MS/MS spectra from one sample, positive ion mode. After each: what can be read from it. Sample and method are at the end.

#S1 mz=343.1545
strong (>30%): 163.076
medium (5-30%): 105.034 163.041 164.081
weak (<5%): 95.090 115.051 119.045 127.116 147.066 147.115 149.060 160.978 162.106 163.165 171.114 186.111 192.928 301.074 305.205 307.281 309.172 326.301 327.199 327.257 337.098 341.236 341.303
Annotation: [M+H]+ of C20H22O5; best candidate, uncertain: Di(propylene glycol) dibenzoate, CC(COCC(C)OC(=O)c1ccccc1)OC(=O)c1ccccc1. A better scan would help confirm this. Estimated probability 0.67. Elutes at 5.7 min.
Ranked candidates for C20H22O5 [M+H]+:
Di(propylene glycol) dibenzoate, CC(COCC(C)OC(=O)c1ccccc1)OC(=O)c1ccccc1 (67%)
2-(2-benzoyloxypropoxy)propyl benzoate, CC(COC(=O)c1ccccc1)OCC(C)OC(=O)c1ccccc1 (5%)
something else (28%)
Annotated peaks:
105.034: C7H5O+
149.060: C9H9O2+
163.041: C9H7O3+
163.076: C10H11O2+

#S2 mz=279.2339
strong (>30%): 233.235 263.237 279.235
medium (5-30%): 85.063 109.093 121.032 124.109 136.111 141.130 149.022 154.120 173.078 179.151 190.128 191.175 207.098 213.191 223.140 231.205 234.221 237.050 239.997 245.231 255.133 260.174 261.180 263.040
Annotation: Ion formula probably C18H31O2+. A better scan would help confirm this. Much of the strong signal is not assigned to this ion. Elutes at 5.7 min.

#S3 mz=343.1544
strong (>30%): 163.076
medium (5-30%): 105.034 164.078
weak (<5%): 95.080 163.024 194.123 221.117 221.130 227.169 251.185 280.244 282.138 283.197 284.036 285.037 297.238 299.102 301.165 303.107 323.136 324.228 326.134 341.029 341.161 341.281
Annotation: [M+H]+ of C20H22O5; best candidate, uncertain: Di(propylene glycol) dibenzoate, CC(COCC(C)OC(=O)c1ccccc1)OC(=O)c1ccccc1. A better scan would help confirm this. Estimated probability 0.59. Elutes at 5.7 min.
Ranked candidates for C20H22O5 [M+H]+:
Di(propylene glycol) dibenzoate, CC(COCC(C)OC(=O)c1ccccc1)OC(=O)c1ccccc1 (59%)
2-(2-benzoyloxypropoxy)propyl benzoate, CC(COC(=O)c1ccccc1)OCC(C)OC(=O)c1ccccc1 (7%)
3-(3-benzoyloxypropoxy)propyl benzoate, O=C(OCCCOCCCOC(=O)c1ccccc1)c1ccccc1 (5%)
something else (29%)
Annotated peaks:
105.034: C7H5O+
163.076: C10H11O2+

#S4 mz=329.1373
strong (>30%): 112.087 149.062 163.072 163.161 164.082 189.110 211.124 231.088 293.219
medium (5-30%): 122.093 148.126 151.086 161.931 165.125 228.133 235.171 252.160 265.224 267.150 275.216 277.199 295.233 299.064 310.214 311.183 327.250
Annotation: Ion formula probably C19H21O5+. A better scan would help confirm this. Much of the strong signal is not assigned to this ion. Elutes at 5.7 min.

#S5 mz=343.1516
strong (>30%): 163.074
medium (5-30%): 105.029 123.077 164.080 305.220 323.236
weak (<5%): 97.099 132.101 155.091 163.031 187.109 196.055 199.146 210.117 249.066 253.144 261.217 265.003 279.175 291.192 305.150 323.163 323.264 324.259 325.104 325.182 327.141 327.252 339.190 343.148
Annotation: The ion is C20H23O5+. A better scan would help confirm this. Much of the strong signal is not assigned to this ion. Elutes at 5.7 min.

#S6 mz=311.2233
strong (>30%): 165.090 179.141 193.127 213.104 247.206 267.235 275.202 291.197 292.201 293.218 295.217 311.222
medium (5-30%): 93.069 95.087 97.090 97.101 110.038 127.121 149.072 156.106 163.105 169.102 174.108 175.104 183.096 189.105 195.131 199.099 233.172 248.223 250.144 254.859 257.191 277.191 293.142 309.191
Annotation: Ion formula probably C18H31O4+. A better scan would help confirm this. Much of the strong signal is not assigned to this ion. Elutes at 5.7 min.

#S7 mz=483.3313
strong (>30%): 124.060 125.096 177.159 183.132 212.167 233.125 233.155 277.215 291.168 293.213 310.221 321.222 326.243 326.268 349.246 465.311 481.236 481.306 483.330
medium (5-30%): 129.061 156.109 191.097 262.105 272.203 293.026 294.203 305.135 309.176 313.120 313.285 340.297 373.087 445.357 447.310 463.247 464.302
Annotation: Ion formula probably C27H47O7+. This spectrum alone may not be enough to confirm it. Much of the strong signal is not assigned to this ion. Elutes at 5.7 min.

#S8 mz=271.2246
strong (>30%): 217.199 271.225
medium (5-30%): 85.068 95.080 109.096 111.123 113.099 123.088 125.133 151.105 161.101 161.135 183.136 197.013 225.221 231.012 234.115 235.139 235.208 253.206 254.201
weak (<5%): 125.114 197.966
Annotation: Ion formula probably C16H31O3+. A better scan would help confirm this. Much of the strong signal is not assigned to this ion. Elutes at 5.8 min.

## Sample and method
Organism or sample type: Homo sapiens
MS platform: maXis
Sample metadata: clinical group: deceased; extract: 80% methanol; material: skin swab; treatment: decomposition of donor body outdoors; method: reverse phase C18, positive ESI, maXis II
Title: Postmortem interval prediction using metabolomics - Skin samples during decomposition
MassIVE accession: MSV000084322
